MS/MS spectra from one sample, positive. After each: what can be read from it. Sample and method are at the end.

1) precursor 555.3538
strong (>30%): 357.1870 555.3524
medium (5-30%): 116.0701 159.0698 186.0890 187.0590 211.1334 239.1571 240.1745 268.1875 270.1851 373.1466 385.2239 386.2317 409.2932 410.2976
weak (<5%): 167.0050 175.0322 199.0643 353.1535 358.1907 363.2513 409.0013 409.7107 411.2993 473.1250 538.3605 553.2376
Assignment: Tentatively CCCCCCCCCC(CC(=O)O)OC(=O)CC(CCCCCCC)OC1OC(C)C(O)C(O)C1O or a related isomer (C28H52O9, [M+Na]+). Class: Fatty Acyls. Eluted at 5.7 min.
Assigned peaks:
m/z 211.1334 C12H19O3+
m/z 353.1535 C16H26NaO7+
m/z 363.2513 C20H36NaO4+
m/z 373.1466 C15H26NaO9+
m/z 409.2932 C22H42NaO5+
m/z 555.3524 precursor
Ranked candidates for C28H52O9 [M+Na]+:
CCCCCCCCCC(CC(=O)O)OC(=O)CC(CCCCCCC)OC1OC(C)C(O)C(O)C1O 40%
CCCCCCCCCC(CC(=O)OC(CCCCCCC)CC(=O)O)OC1OC(C)C(O)C(O)C1O 15%
not listed 45%

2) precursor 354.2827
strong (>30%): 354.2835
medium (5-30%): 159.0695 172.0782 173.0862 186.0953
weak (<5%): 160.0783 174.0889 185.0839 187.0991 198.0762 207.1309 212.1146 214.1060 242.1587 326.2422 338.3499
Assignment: Best ion formula, uncertain: C24H36NO+. This scan alone may not settle the call. Eluted at 5.7 min.

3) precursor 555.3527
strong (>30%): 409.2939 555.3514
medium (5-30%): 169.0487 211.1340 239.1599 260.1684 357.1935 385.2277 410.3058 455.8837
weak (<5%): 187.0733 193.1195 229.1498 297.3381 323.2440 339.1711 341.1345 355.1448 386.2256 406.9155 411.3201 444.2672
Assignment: Tentatively CCCCCCCCCC(CC(=O)O)OC(=O)CC(CCCCCCC)OC1OC(C)C(O)C(O)C1O or a related isomer (C28H52O9, [M+Na]+). Class: Fatty Acyls. Eluted at 5.8 min.
Assigned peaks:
m/z 193.1195 C10H18NaO2+
m/z 211.1340 C12H19O3+
m/z 239.1599 C12H24NaO3+
m/z 323.2440 C16H35O6+
m/z 357.1935 C18H29O7+
m/z 555.3514 precursor
Ranked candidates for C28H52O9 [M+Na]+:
CCCCCCCCCC(CC(=O)O)OC(=O)CC(CCCCCCC)OC1OC(C)C(O)C(O)C1O 35%
CCCCCCCCCC(CC(=O)OC(CCCCCCC)CC(=O)O)OC1OC(C)C(O)C(O)C1O 5%
not listed 60%

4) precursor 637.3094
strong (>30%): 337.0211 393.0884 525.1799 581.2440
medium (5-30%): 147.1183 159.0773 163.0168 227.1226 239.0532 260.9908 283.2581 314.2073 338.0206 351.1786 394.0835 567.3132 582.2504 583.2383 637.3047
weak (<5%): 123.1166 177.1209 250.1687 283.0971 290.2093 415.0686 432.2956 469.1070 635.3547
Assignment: Best ion formula, uncertain: C33H51O8P2+. Eluted at 6.1 min.
Assigned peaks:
m/z 123.1166 C9H15+
m/z 147.1183 C11H15+
m/z 260.9908 C5H11O8P2+
m/z 393.0884 C15H23O8P2+
m/z 415.0686 C17H21O8P2+
m/z 525.1799 C25H35O8P2+
m/z 581.2440 C29H43O8P2+
m/z 637.3047 precursor
Ranked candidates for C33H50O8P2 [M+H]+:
CC(C)(C)c1ccc(OP2(=O)OCC3(CO2)COP(=O)(Oc2ccc(C(C)(C)C)cc2C(C)(C)C)OC3)c(C(C)(C)C)c1 47%
not listed 53%

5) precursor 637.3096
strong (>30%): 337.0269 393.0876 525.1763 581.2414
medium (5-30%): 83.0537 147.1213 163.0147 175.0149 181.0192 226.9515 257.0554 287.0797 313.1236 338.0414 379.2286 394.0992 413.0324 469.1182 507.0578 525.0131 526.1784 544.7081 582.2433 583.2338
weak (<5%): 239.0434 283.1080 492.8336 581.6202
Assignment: Best ion formula, uncertain: C33H51O8P2+. Eluted at 6.2 min.
Assigned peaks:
m/z 163.0147 C5H8O4P+
m/z 175.0149 C6H8O4P+
m/z 226.9515 C4H5O7P2+
m/z 239.0434 C4H17O7P2+
m/z 257.0554 C11H14O5P+
m/z 283.1080 C14H20O4P+
m/z 393.0876 C15H23O8P2+
m/z 469.1182 C21H27O8P2+
m/z 525.1763 C25H35O8P2+
m/z 581.2414 C29H43O8P2+
Ranked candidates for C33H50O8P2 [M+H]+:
CC(C)(C)c1ccc(OP2(=O)OCC3(CO2)COP(=O)(Oc2ccc(C(C)(C)C)cc2C(C)(C)C)OC3)c(C(C)(C)C)c1 47%
not listed 53%

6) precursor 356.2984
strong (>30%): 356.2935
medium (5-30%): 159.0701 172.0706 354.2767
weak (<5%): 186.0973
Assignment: Best ion formula, uncertain: C24H38NO+. This scan alone may not settle the call. Eluted at 6.2 min.

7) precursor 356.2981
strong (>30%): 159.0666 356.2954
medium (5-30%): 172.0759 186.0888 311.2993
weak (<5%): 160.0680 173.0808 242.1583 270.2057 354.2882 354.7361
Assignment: Best ion formula, uncertain: C24H38NO+. This scan alone may not settle the call. Eluted at 6.3 min.
Assigned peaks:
m/z 172.0759 C11H10NO+

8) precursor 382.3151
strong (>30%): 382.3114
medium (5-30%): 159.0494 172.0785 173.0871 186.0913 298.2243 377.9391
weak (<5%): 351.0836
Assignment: Best ion formula, uncertain: C26H40NO+. This scan alone may not settle the call. Eluted at 6.3 min.

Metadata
Organism: Pseudomonas aeruginosa
Mass spectrometer: microTOF LC
Study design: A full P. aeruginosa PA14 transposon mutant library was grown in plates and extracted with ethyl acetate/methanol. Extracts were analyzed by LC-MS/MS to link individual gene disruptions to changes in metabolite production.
Strain: PA14
Genotype: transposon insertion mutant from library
Extract: ethyl acetate/methanol
Project: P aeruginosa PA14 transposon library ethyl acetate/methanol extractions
Tags: proteomics
